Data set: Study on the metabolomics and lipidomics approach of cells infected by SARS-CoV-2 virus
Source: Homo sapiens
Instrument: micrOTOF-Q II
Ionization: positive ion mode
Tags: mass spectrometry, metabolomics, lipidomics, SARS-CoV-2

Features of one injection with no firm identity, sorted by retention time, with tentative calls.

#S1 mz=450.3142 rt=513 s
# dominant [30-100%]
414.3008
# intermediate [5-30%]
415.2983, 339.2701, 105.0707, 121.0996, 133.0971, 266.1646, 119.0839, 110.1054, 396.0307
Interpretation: Low-mass fragments fit 121.0996 C9H13+.

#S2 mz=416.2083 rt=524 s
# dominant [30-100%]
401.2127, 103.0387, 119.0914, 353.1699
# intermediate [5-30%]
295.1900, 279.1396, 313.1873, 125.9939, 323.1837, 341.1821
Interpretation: Low-mass fragments fit 103.0387 C4H7O3+.

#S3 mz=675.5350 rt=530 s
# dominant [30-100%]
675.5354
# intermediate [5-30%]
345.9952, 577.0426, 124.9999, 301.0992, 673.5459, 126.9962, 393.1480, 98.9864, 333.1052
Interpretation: The ion is C37H76N2O6P+. A better scan would help confirm this.

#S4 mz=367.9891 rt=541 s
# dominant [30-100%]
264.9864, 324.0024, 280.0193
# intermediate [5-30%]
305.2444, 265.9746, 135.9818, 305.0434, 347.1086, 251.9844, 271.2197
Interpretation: Not annotated.

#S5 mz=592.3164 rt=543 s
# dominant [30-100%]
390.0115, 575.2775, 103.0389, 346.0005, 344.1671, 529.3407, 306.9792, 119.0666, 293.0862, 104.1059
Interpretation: Low-mass fragments fit 104.1059 C5H14NO+, 103.0389 C4H7O3+.

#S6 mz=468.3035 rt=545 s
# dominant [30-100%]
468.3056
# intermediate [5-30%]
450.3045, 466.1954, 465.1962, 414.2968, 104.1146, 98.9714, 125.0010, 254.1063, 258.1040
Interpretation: Tentative composition C22H47NO7P+. A better scan would help confirm this.

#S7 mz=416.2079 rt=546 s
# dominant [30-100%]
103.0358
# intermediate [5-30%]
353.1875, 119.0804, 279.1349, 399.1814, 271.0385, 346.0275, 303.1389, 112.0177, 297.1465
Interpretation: Mass differences fit NH3 to 399.1814. Low-mass fragments fit 119.0804 C4H11N2O2+.

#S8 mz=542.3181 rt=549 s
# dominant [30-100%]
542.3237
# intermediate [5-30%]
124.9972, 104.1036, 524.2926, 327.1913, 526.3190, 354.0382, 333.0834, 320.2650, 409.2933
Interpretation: The ion is C28H49NO7P+. A better scan would help confirm this.

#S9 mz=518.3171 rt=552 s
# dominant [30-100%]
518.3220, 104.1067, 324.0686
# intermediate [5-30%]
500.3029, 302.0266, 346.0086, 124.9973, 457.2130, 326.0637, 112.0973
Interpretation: Tentatively the lipid LPC 16:0 (C24H50NO7P, [M+Na]+).

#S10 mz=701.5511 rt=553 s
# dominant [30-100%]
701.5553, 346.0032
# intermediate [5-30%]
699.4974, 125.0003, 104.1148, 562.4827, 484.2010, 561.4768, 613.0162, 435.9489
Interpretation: Tentative composition C39H78N2O6P+. A better scan would help confirm this.

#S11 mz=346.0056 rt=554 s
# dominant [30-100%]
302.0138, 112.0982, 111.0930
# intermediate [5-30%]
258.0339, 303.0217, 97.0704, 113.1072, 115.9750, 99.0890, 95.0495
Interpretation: Low-mass fragments fit 113.1072 C6H13N2+, 95.0495 C6H7O+.

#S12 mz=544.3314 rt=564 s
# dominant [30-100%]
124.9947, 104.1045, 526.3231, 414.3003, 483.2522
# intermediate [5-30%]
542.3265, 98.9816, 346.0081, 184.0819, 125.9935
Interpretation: Mass differences fit H2O to 526.3231.

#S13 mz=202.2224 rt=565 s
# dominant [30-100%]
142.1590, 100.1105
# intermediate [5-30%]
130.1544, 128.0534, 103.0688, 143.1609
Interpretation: No confident match or formula.

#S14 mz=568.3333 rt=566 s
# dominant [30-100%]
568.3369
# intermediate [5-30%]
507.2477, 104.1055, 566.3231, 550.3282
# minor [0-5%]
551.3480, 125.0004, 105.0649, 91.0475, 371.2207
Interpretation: The ion is C30H51NO7P+. A better scan would help confirm this.

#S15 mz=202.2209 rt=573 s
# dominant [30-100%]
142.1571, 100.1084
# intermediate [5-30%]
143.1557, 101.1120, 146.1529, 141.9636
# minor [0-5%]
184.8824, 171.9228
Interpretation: Unknown.

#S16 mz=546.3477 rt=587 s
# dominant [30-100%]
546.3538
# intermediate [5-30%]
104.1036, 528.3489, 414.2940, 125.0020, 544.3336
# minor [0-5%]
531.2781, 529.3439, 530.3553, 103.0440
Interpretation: Tentative composition C26H54NNaO7P+.

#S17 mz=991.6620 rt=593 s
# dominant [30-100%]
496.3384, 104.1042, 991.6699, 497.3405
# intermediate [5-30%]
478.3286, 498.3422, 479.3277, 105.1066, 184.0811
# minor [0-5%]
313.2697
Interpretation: Tentative composition C48H101N2O14P2+. Estimated probability 0.82.
Assigned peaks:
  184.0811: C5H14NO6+
  991.6699: C48H101N2O14P2+ (precursor)

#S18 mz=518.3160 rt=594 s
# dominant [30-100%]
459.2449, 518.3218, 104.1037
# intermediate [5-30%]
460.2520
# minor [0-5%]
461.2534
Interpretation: Probably LPC 16:0, C24H50NO7P, as [M+Na]+. Estimated probability 0.76.
Assigned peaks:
  459.2449: C21H41NaO7P+
  518.3218: C24H50NNaO7P+ (precursor)

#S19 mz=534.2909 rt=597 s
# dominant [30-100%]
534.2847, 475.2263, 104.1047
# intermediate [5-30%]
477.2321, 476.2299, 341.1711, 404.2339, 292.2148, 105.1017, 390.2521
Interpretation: Low-mass fragments fit 105.1017 C4H13N2O+.

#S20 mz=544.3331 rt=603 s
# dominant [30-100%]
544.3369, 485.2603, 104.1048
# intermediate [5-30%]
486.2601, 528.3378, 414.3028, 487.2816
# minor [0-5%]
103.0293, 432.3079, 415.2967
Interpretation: Tentative composition C26H52NNaO7P+.

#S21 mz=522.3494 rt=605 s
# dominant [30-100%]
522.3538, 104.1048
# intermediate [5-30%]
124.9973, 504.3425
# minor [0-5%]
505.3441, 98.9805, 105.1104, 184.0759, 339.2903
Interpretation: The ion is C26H53NO7P+. This ion alone may not settle the call.

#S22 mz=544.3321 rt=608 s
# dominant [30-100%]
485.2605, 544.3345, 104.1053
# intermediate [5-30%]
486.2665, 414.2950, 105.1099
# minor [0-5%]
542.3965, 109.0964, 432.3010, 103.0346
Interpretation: C26H52NNaO7P+; most likely C26H52NO7P as [M+Na]+. No structure assigned. Estimated probability 0.80.
Assigned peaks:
  104.1053: C5H14NO+
  485.2605: C23H43NaO7P+
  544.3345: C26H52NNaO7P+ (precursor)

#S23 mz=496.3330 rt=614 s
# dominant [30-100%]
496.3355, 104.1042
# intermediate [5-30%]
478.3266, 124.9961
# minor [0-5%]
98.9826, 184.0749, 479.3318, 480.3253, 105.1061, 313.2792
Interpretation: The ion is C24H51NO7P+.

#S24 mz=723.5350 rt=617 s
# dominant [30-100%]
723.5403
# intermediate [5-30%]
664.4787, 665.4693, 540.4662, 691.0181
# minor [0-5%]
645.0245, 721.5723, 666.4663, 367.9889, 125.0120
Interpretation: Tentative composition C39H77N2NaO6P+. This ion alone may not settle the call.

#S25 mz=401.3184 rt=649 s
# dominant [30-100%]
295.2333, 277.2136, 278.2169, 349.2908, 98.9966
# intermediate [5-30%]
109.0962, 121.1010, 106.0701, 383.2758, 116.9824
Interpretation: Low-mass fragments fit 121.1010 C9H13+.

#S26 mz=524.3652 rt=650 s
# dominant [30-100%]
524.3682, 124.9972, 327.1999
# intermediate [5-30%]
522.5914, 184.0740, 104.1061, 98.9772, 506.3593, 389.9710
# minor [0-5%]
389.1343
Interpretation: Tentative composition C26H55NO7P+. Some main peaks are unassigned, so the spectrum may be mixed.

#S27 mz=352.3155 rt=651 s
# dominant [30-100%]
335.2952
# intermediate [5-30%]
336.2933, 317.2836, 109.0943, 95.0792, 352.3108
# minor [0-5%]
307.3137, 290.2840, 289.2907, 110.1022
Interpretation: Tentative composition C22H42NO2+. A better scan would help confirm this.

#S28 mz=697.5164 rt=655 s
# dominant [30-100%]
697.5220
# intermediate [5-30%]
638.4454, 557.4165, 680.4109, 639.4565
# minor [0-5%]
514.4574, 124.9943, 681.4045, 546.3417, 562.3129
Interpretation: Mass differences fit C3H9N to 638.4454.

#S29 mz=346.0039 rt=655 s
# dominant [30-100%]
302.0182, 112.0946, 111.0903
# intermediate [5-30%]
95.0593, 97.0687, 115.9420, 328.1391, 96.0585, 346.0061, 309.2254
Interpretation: Low-mass fragments fit 111.0903 C6H11N2+, 95.0593 C5H7N2+.

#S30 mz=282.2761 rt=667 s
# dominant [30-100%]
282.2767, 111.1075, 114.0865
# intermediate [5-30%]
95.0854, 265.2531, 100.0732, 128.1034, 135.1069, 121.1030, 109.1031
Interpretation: Tentative composition C18H36NO+. Some main peaks are unassigned, so the spectrum may be mixed.
